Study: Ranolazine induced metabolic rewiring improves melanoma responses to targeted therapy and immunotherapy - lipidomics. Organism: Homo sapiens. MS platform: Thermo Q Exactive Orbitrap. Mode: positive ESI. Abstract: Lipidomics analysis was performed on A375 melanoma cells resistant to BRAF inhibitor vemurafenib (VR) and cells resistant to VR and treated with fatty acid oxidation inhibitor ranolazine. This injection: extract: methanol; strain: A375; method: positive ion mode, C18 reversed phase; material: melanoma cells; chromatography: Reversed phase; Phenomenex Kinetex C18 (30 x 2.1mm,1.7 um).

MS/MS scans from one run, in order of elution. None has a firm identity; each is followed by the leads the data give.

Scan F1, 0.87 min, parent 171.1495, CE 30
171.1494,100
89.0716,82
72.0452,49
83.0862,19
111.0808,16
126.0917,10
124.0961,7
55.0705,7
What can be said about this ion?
[M+H]+ of C9H18N2O; best candidate, uncertain: 3-Cyclohexyl-1,1-dimethylurea, CN(C)C(=O)NC1CCCCC1. (p = 0.65) The spectrum may be mixed.
Peaks: 171.1494 C9H19N2O+ (precursor); 126.0917 C7H12NO+ loss of C2H7N; 111.0808 C7H11O+ loss of C2H8N2; 89.0716 C3H9N2O+ loss of C6H10; 83.0862 C6H11+ loss of C3H8N2O; 72.0452 C3H6NO+ loss of C6H13N
Chance of each structure for C9H18N2O [M+H]+: 3-Cyclohexyl-1,1-dimethylurea, CN(C)C(=O)NC1CCCCC1 0.65; other 0.35

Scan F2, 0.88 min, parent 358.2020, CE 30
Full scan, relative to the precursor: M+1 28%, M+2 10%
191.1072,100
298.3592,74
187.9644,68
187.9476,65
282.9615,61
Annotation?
Ion formula probably C21H28NO4+. Much of the strong signal is not assigned to this ion.

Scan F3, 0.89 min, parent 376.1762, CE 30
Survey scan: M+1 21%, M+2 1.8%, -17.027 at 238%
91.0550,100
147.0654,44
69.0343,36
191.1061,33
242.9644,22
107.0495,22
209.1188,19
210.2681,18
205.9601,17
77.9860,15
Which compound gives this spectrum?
Likely formula C20H22O6 ([M+NH4]+, ion C20H26NO6+). This scan alone may not settle the call. (p = 0.93).
Peaks: 209.1188 C12H17O3+; 147.0654 C6H11O4+; 107.0495 C7H7O+; 91.0550 C7H7+; 69.0343 C4H5O+
Chance of each structure for C20H22O6 [M+NH4]+: OCC(O)C1OC(c2ccccc2)OC2COC(c3ccccc3)OC21 0.14; OCC1OC(c2ccccc2)OC2C(CO)OC(c3ccccc3)OC12 0.08; OCC1OC(c2ccccc2)OCC(O)C2OC(c3ccccc3)OC12 0.05; OC1COC(c2ccccc2)OCC2OC(c3ccccc3)OC2C1O 0.05; OC1COC(c2ccccc2)OC(C2COC(c3ccccc3)O2)C1O 0.05; other 0.63

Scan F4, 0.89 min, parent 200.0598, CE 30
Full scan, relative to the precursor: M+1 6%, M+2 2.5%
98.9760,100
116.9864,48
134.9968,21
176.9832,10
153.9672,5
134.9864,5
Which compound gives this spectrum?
Reads as calcium adduct ion (CaC7H14NO3+). (p = 0.78)

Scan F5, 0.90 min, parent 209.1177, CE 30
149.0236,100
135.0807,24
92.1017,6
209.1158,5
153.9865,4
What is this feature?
The ion is C12H17O3+. Possibly formed in the source. Much of the strong signal is not assigned to this ion. The spectrum may be mixed.

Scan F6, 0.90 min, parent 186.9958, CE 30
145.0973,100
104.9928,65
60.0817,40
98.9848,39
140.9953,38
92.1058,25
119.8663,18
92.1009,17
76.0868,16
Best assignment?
Unassigned. The spectrum may be mixed.

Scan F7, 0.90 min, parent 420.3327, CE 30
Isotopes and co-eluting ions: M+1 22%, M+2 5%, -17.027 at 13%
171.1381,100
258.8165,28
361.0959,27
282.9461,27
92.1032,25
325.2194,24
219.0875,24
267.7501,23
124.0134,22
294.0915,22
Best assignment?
Tentatively Triethylene glycol bis(2-ethylhexanoate), CCCCC(CC)C(=O)OCCOCCOCCOC(=O)C(CC)CCCC or a related isomer (C22H42O6, [M+NH4]+). Much of the strong signal is not assigned to this ion.

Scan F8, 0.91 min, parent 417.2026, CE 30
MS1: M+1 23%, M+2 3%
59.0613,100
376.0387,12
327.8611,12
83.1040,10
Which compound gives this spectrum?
Ion formula probably C22H29N2O6+. This ion alone may not settle the call. (p = 0.60).
Peaks: 59.0613 C2H7N2+

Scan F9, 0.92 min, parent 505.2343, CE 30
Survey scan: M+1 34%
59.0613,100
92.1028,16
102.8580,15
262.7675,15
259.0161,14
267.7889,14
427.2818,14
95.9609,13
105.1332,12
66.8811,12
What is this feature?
Low-mass fragments fit 59.0613 C2H7N2+. Candidate ion formulas, none certain: C29H33N2O6+ (score 0.09, explains 32%).

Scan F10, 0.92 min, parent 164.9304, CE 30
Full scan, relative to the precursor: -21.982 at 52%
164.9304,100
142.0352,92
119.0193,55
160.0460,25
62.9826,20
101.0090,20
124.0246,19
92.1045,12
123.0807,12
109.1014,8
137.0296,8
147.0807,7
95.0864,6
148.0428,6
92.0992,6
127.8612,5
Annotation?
No annotation.

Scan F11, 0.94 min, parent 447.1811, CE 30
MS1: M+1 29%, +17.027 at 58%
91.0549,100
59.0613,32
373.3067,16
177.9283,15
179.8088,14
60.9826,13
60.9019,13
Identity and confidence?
Low-mass fragments fit 91.0549 C7H7+, 59.0613 C2H7N2+. Often a marker: 91.0549 (benzyl or tropylium); isomers are possible. Candidate ion formulas, none certain: C15H31N2O13+ (score 0.09, explains 45%).

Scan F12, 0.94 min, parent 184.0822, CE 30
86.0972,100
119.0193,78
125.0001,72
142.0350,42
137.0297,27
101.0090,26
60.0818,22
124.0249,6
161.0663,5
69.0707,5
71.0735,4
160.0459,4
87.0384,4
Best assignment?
Losses from the precursor: C3H6 to 142.0350. The spectrum may be mixed.

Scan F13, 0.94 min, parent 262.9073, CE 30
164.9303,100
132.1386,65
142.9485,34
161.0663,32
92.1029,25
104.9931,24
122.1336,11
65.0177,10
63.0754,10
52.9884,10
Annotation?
Likely inorganic or metal-containing ion. This scan alone may not settle the call. (p = 0.78) The spectrum may be mixed.

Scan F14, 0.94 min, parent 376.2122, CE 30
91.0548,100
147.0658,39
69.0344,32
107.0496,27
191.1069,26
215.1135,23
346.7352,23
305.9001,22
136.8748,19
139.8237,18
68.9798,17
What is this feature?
Ion formula probably C21H30NO5+. This scan alone may not settle the call. (p = 0.69) The spectrum may be mixed.
Peaks: 191.1069 C12H15O2+; 147.0658 C6H11O4+; 107.0496 C7H7O+; 91.0548 C7H7+; 69.0344 C4H5O+

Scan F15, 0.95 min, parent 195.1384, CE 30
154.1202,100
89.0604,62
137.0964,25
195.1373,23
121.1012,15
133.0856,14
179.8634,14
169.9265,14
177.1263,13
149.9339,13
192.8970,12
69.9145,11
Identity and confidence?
The ion is C12H19O2+. This scan alone may not settle the call. Much of the strong signal is not assigned to this ion. The spectrum may be mixed.

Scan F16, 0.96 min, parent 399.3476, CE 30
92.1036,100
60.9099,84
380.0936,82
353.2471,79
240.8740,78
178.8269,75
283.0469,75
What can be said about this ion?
Ion formula probably C24H47O4+. This scan alone may not settle the call. Much of the strong signal is not assigned to this ion. The spectrum may be mixed.

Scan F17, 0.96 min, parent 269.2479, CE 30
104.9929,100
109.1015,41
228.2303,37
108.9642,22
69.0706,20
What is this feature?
Ion formula probably C17H33O2+. Much of the strong signal is not assigned to this ion. The spectrum may be mixed.

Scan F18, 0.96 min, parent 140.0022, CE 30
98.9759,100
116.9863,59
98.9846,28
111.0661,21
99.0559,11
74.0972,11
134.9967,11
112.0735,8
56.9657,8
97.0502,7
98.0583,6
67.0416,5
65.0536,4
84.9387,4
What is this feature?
Likely inorganic or metal-containing ion. This scan alone may not settle the call. (p = 0.78) The spectrum may be mixed.

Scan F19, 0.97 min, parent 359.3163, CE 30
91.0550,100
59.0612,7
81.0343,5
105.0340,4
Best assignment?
Ion formula probably C21H43O4+. This ion alone may not settle the call. (p = 0.65) The spectrum may be mixed.
Peaks: 91.0550 C7H7+; 81.0343 C5H5O+

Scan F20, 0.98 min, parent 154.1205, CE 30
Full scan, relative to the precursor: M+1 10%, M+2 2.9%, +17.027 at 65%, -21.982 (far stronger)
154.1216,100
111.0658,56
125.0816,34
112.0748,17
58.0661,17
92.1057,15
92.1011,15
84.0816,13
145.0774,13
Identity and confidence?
Ion formula probably C7H17NNaO+. This scan alone may not settle the call. (p = 0.71).
Peaks: 154.1216 C7H17NNaO+ (precursor); 112.0748 C4H11NNaO+ loss of C3H6; 84.0816 C5H10N+ loss of C2H7NaO; 58.0661 C3H8N+ loss of C4H9NaO
Chance of each structure for C7H17NO [M+Na]+: N,N-diethylpropan-2-amine oxide, CC[N+]([O-])(CC)C(C)C 0.18; N,N-diethylpropan-1-amine oxide, CCC[N+]([O-])(CC)CC (in silico) 0.05; other 0.77

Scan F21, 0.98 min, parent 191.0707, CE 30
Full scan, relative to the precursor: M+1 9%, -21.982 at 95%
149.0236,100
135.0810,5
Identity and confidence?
The ion is C11H11O3+. This scan alone may not settle the call. (p = 0.94).
Peaks: 149.0236 C8H5O3+ loss of C3H6; 135.0810 C9H11O+ loss of C2O2
Chance of each structure for C11H12O4 [M+H-H2O]+: 2-propoxycarbonylbenzoic acid, CCCOC(=O)c1ccccc1C(=O)O 0.19; other 0.81

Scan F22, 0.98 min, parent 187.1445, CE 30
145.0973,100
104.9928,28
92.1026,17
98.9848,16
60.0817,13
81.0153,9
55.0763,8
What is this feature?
Ion formula probably C9H19N2O2+. This ion alone may not settle the call. (p = 0.89) The spectrum may be mixed.
Peaks: 145.0973 C6H13N2O2+ loss of C3H6; 60.0817 C3H10N+

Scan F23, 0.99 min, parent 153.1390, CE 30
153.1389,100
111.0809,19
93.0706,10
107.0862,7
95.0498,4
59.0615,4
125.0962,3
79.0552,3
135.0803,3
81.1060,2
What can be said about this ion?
Ion formula probably C9H17N2+. The spectrum may be mixed.

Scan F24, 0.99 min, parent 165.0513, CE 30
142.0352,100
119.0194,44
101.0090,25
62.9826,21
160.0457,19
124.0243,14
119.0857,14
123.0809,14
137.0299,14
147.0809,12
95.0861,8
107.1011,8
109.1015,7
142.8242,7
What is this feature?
Reads as magnesium adduct ion (MgC6H9N2O2+). (p = 0.68) The spectrum may be mixed.

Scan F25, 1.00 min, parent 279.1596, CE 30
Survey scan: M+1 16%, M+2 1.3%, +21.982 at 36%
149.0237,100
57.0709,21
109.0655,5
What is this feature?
Tentatively Diisobutyl phthalate, CC(C)COC(=O)c1ccccc1C(=O)OCC(C)C or a related isomer (C16H22O4, [M+H]+). (p = 0.52).
Peaks: 149.0237 C8H5O3+; 109.0655 C7H9O+; 57.0709 C4H9+
Chance of each structure for C16H22O4 [M+H]+: Diisobutyl phthalate, CC(C)COC(=O)c1ccccc1C(=O)OCC(C)C 0.52; Dibutyl phthalate, CCCCOC(=O)c1ccccc1C(=O)OCCCC 0.06; other 0.42
